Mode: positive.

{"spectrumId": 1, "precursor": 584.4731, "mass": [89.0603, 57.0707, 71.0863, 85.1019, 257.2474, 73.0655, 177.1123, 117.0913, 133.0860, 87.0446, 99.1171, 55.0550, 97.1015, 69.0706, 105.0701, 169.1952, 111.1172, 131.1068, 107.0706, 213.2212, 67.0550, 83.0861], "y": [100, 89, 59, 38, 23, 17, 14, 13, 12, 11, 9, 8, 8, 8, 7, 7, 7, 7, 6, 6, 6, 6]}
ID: [M+NH4]+ of C30H62O9; a weak lead is CCCCCCCCCCCCCCOCCOCCOCCOCCOCCOCCOCCOCCO or something close to it. Class: Organooxygen compounds. Collision energy 27.5.
Candidates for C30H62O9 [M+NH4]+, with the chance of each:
CCCCCCCCCCCCCCOCCOCCOCCOCCOCCOCCOCCOCCO: 38%
something else: 62%
Peaks:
55.0550 = C4H7+
57.0707 = C4H9+
67.0550 = C5H7+
69.0706 = C5H9+
71.0863 = C5H11+
73.0655 = C4H9O+
83.0861 = C6H11+
85.1019 = C6H13+
87.0446 = C4H7O2+
89.0603 = C4H9O2+
97.1015 = C7H13+
99.1171 = C7H15+
105.0701 = C8H9+
107.0706 = C4H11O3+
111.1172 = C8H15+
117.0913 = C6H13O2+
131.1068 = C7H15O2+
133.0860 = C6H13O3+
169.1952 = C12H25+
177.1123 = C8H17O4+
213.2212 = C14H29O+
257.2474 = C16H33O2+

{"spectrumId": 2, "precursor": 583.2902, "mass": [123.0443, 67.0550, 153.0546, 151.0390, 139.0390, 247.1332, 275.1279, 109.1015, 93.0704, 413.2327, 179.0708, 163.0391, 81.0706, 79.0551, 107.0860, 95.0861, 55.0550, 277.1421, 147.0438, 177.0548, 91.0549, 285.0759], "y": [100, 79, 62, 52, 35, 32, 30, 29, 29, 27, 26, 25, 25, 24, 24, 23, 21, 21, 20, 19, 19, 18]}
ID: Best ion formula, uncertain: C33H43O9+. Collision energy 27.5.
Peaks:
55.0550 = C4H7+
67.0550 = C5H7+
79.0551 = C6H7+
81.0706 = C6H9+
91.0549 = C7H7+
93.0704 = C7H9+
95.0861 = C7H11+
107.0860 = C8H11+
109.1015 = C8H13+
123.0443 = C7H7O2+
139.0390 = C7H7O3+
147.0438 = C9H7O2+
151.0390 = C8H7O3+
153.0546 = C8H9O3+
163.0391 = C9H7O3+
177.0548 = C10H9O3+
179.0708 = C10H11O3+
247.1332 = C15H19O3+
275.1279 = C16H19O4+
285.0759 = C16H13O5+
413.2327 = C25H33O5+

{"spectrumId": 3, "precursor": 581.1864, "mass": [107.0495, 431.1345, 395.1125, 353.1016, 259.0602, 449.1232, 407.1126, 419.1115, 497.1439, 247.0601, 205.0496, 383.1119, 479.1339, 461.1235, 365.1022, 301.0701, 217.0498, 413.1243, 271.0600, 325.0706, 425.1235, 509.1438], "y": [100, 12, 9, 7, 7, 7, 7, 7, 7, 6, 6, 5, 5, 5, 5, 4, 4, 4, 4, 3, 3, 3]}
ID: C27H33O14+; most likely C27H32O14 as [M+H]+. No structure assigned. Collision energy 27.5.
Candidates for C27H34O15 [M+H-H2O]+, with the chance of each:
Phloretin + C-Hex, C-Hex, O=C(CCc1ccc(O)cc1)c1c(O)c(C2OC(CO)C(O)C(O)C2O)c(O)c(C2OC(CO)C(O)C(O)C2O)c1O: 10%
something else: 90%
Peaks:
107.0495 = C7H7O+
205.0496 = C11H9O4+
217.0498 = C12H9O4+
247.0601 = C13H11O5+
259.0602 = C14H11O5+
353.1016 = C20H17O6+
413.1243 = C22H21O8+
431.1345 = C22H23O9+
449.1232 = C25H21O8+
461.1235 = C26H21O8+
479.1339 = C26H23O9+
497.1439 = C26H25O10+ (loss of CH8O4)

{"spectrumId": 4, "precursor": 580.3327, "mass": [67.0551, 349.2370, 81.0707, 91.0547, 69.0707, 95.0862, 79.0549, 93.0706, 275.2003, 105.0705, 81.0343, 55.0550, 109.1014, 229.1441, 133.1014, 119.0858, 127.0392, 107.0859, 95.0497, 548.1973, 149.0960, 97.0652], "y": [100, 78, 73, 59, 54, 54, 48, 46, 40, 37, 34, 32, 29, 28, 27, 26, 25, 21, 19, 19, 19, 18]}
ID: By mass alone: 149.0960 C10H13O+, 133.1014 C10H13+, 127.0392 C6H7O3+, 119.0858 C9H11+, 109.1014 C8H13+, 107.0859 C8H11+, 105.0705 C8H9+, 97.0652 C6H9O+, 95.0862 C7H11+, 95.0497 C6H7O+, 91.0547 C7H7+. Collision energy 27.5.

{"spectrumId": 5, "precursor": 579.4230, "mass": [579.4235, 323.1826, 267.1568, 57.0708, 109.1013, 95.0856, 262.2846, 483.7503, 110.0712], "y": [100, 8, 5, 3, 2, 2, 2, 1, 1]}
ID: By mass alone: 110.0712 C5H8N3+, 109.1013 C8H13+, 95.0856 C7H11+. Collision energy 27.5.

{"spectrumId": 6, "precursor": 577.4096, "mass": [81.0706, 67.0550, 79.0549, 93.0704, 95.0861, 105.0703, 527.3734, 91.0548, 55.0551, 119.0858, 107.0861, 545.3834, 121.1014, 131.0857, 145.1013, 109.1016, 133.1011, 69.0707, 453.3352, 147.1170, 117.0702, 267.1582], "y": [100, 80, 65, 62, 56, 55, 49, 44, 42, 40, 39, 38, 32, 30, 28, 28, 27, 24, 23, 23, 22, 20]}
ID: C34H57O7+; most likely C34H56O7 as [M+H]+. No structure assigned. Collision energy 27.5.
Peaks:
55.0551 = C4H7+
67.0550 = C5H7+
69.0707 = C5H9+
79.0549 = C6H7+
81.0706 = C6H9+
91.0548 = C7H7+
93.0704 = C7H9+
95.0861 = C7H11+
105.0703 = C8H9+
107.0861 = C8H11+
109.1016 = C8H13+
117.0702 = C9H9+
119.0858 = C9H11+
121.1014 = C9H13+
131.0857 = C10H11+
133.1011 = C10H13+
145.1013 = C11H13+
147.1170 = C11H15+
527.3734 = C33H51O5+ (loss of CH6O2)
545.3834 = C33H53O6+ (loss of CH4O)

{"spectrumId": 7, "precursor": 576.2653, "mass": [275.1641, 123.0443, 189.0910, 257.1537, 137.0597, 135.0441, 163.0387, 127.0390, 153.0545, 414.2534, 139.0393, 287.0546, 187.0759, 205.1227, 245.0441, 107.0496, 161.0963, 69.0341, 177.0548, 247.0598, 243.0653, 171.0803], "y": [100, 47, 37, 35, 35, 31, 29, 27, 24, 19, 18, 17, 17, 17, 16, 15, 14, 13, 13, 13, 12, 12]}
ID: Best ion formula, uncertain: C26H42NO13+. Collision energy 27.5.
Peaks:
69.0341 = C4H5O+
107.0496 = C7H7O+
123.0443 = C7H7O2+
127.0390 = C6H7O3+
135.0441 = C8H7O2+
137.0597 = C8H9O2+
139.0393 = C7H7O3+
153.0545 = C8H9O3+
161.0963 = C11H13O+
163.0387 = C9H7O3+
171.0803 = C12H11O+
177.0548 = C10H9O3+
187.0759 = C12H11O2+
189.0910 = C12H13O2+
205.1227 = C13H17O2+
243.0653 = C14H11O4+
245.0441 = C13H9O5+
247.0598 = C13H11O5+
257.1537 = C17H21O2+
275.1641 = C17H23O3+
287.0546 = C15H11O6+

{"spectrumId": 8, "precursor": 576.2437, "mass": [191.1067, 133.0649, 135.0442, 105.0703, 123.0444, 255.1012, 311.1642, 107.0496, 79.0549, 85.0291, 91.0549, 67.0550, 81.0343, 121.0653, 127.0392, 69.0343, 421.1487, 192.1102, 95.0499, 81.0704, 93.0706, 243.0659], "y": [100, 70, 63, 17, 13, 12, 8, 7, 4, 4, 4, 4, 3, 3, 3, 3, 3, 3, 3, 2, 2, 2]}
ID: Best ion formula, uncertain: C29H38NO11+. Collision energy 27.5.
Peaks:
79.0549 = C6H7+
105.0703 = C8H9+
107.0496 = C7H7O+
123.0444 = C7H7O2+
133.0649 = C9H9O+
135.0442 = C8H7O2+
191.1067 = C12H15O2+
255.1012 = C16H15O3+
311.1642 = C20H23O3+

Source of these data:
Study organism: Artocarpus heterophyllus
MS platform: Q Exactive
Data set: Reference metabolome of Artocarpus heterophyllus, several tissues, redundant spectra removed
